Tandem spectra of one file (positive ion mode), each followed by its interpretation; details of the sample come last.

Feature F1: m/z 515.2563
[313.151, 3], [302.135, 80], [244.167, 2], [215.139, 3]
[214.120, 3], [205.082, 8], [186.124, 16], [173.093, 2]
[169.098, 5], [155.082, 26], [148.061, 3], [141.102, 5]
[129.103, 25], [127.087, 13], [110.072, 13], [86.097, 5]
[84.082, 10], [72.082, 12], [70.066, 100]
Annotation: Small ions: 155.082 C7H11N2O2+, 129.103 C6H13N2O+, 127.087 C6H11N2O+, 84.082 C5H10N+, 72.082 C4H10N+, 70.066 C4H8N+. RT 1.3 min.

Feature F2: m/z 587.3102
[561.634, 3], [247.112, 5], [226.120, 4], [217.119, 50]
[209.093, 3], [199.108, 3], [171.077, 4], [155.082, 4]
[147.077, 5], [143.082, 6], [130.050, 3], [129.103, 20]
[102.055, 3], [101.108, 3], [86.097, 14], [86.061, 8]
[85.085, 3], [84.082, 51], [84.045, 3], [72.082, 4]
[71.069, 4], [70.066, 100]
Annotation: Small ions: 147.077 C5H11N2O3+, 143.082 C6H11N2O2+, 129.103 C6H13N2O+, 86.097 C5H12N+, 86.061 C4H8NO+, 84.082 C5H10N+, 70.066 C4H8N+. RT 1.4 min.

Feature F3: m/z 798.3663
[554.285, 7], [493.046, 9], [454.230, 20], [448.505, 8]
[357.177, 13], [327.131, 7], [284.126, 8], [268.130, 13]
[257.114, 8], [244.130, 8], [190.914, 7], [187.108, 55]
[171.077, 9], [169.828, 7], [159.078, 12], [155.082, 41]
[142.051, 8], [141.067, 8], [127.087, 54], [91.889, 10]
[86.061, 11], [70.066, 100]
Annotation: Tentative composition C33H52N9O14+. Confidence 0.67. RT 1.5 min.
Fragment ions: 70.066 C4H8N+; 86.061 C4H8NO+; 127.087 C6H11N2O+; 141.067 C6H9N2O2+; 142.051 C6H8NO3+; 155.082 C7H11N2O2+; 159.078 C6H11N2O3+; 171.077 C7H11N2O3+; 187.108 C8H15N2O3+; 244.130 C10H18N3O4+; 257.114 C11H17N2O5+; 268.130 C12H18N3O4+

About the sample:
Species: Bifidobacterium longum
MS platform: Q Exactive
Treatment: no chemical mixture (control)
Strain: ATCC 15697
Time: 0 h
Method: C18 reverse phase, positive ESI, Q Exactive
Extract: methanol-water 1:1
Project: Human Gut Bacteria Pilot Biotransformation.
